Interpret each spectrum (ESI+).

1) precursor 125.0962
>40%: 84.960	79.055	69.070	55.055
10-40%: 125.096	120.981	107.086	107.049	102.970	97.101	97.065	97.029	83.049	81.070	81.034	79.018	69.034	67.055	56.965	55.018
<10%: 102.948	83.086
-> Composition C8H13O+; not identified further. Confidence 1.00. Retention time: 534 s.
Peak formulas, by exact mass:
m/z 55.018 C3H3O+
m/z 55.055 C4H7+
m/z 67.055 C5H7+
m/z 69.034 C4H5O+
m/z 69.070 C5H9+
m/z 79.055 C6H7+
m/z 81.034 C5H5O+
m/z 81.070 C6H9+
m/z 83.049 C5H7O+
m/z 83.086 C6H11+
m/z 97.065 C6H9O+
m/z 97.101 C7H13+
m/z 107.086 C8H11+
m/z 125.096 C8H13O+ (precursor)

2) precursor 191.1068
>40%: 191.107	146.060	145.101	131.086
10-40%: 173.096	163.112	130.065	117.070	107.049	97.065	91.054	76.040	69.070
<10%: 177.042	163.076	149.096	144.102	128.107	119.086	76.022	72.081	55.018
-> Composition C12H15O2+; not identified further. Confidence 1.00. Retention time: 535 s.
Structure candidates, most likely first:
Ligustilide, CCCC=C1OC(=O)C2=C1CCC=C2 as [M+H]+ 0.08
2-[4-oxo-5-[(Z)-pent-2-enyl]cyclopent-2-en-1-yl]acetic acid, CCC=CCC1C(=O)C=CC1CC(=O)O as [M+H-H2O]+ 0.04
something else 0.88
Peak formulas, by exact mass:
m/z 55.018 C3H3O+
m/z 69.070 C5H9+
m/z 91.054 C7H7+
m/z 97.065 C6H9O+
m/z 107.049 C7H7O+
m/z 117.070 C9H9+
m/z 119.086 C9H11+
m/z 131.086 C10H11+
m/z 145.101 C11H13+
m/z 149.096 C10H13O+
m/z 163.076 C10H11O2+
m/z 163.112 C11H15O+
m/z 173.096 C12H13O+
m/z 191.107 C12H15O2+ (precursor)

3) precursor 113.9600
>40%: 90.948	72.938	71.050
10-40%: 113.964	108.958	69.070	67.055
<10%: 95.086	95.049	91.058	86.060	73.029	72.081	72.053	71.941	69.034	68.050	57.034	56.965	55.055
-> Reads as inorganic or metal-containing ion. A better scan would help confirm this. Confidence 0.78. Retention time: 537 s.

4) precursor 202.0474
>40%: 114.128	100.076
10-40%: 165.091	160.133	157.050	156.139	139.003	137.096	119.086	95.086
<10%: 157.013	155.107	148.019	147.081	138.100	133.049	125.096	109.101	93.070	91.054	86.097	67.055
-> Tentative composition C9H9NNaO3+. This ion alone may not settle the call. Much of the strong signal is not assigned to this ion. Retention time: 539 s.

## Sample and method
Source: Homo sapiens
Instrument: Q Exactive
Method: C18 positive ESI, Q Exactive
Clinical group: healthy
Extract: methanol
Material: urine
Dataset: Amerindians UrbanizationGradient
